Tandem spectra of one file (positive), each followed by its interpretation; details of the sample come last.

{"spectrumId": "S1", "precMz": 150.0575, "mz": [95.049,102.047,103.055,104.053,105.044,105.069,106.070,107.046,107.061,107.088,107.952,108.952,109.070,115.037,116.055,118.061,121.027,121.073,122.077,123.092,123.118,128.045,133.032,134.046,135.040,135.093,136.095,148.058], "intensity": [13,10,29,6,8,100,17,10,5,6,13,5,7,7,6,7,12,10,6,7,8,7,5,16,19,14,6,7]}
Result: Unknown. RT 1.8 min.

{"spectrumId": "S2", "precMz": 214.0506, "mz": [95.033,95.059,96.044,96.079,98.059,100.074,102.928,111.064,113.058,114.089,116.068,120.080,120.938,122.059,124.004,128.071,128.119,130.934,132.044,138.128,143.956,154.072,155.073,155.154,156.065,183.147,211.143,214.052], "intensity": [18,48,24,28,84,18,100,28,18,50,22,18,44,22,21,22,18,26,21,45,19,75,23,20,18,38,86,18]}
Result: Tentative composition C7H13NNaO3S+. This ion alone may not settle the call. Much of the strong signal is not assigned to this ion. RT 1.8 min.

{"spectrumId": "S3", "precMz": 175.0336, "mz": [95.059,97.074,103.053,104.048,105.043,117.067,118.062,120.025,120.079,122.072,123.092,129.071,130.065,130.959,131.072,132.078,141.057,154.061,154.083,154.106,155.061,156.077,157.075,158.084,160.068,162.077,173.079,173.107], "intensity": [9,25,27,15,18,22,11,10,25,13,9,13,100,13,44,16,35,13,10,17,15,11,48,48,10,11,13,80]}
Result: No annotation. RT 1.6 min.

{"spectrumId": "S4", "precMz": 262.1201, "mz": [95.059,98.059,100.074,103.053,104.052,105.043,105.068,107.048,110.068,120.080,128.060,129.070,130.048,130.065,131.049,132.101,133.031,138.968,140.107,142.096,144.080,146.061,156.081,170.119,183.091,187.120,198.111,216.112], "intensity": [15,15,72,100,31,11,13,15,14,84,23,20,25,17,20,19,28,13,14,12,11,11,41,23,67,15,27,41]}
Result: Formula candidates: C10H20N3O3S+ 0.29. RT 1.7 min.

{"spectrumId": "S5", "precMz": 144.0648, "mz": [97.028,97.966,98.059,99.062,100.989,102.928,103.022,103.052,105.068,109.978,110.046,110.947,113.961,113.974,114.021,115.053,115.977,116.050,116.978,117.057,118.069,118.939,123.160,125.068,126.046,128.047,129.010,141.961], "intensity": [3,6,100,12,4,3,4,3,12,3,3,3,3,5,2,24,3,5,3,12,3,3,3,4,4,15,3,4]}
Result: Tentative composition C6H10NO3+. May be an in-source fragment. (p = 0.88). RT 1.9 min.
Peak formulas, by exact mass: 98.059 = C5H8NO+ (CH2O2 lost)

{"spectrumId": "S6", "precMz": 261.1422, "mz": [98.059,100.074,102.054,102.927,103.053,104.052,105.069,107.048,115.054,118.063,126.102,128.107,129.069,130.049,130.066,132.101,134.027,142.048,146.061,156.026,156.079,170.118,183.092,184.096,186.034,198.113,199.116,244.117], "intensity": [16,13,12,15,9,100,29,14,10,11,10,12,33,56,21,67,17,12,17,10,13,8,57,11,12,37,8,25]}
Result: Mass differences fit NH3 to 244.117, C5H7NO3 to 132.101. Fragments with one fitting formula: 115.054 C9H7+, 102.054 C4H8NO2+. RT 1.8 min.

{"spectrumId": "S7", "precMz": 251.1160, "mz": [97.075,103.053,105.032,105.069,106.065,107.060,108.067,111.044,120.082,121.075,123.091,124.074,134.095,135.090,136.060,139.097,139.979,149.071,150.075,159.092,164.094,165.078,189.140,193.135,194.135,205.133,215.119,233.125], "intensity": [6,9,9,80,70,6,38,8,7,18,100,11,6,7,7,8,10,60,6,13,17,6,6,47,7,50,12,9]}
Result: Formula candidates: C16H15N2O+ 0.74. Top candidate: [M+H]+ of C16H14N2O. Assuming C16H15N2O+: assigned ions: 159.092 C10H11N2+, 149.071 C8H9N2O+, 135.090 C8H11N2+, 124.074 C7H10NO+, 121.075 C7H9N2+, 120.082 C8H10N+, 107.060 C6H7N2+, 106.065 C7H8N+, 105.069 C8H9+, 105.032 C7H5O+, 103.053 C8H7+, 97.075 C5H9N2+. RT 1.8 min.

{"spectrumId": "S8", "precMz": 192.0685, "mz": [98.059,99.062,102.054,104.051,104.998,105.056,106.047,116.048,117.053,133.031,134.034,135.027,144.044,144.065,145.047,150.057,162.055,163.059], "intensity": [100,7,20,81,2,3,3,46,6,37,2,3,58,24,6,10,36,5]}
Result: [M+H]+ of C7H13NO3S, probably N-acetyl-dl-methionine, CSCCC(NC(C)=O)C(=O)O. Class: Carboxylic acids and derivatives. (p = 0.81). RT 1.9 min.
Ranked candidates for C7H13NO3S [M+H]+: N-acetyl-dl-methionine, CSCCC(NC(C)=O)C(=O)O, p=0.81; other, p=0.19
Peak formulas, by exact mass: 150.057 = C5H12NO2S+ (C2H2O lost); 144.065 = C6H10NO3+ (CH4S lost); 133.031 = C5H9O2S+ (*C(CCSC)C(=O)O); 104.051 = C4H10NS+ (C3H4O3 lost); 102.054 = C4H8NO2+ (C3H6OS lost); 98.059 = C5H8NO+ (C2H6O2S lost)

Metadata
Organism or sample type: Photorhabdus or Xenorhabdus
Acquired on: impact
Preparation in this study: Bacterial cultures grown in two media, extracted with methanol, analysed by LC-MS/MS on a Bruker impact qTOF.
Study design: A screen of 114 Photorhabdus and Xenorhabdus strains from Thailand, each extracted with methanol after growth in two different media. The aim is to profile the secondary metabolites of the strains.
Extract: methanol
Method: Bruker impact qTOF LC-MS/MS
Material: bacterial culture extract
Title: PhotoXeno Thai screen
Repository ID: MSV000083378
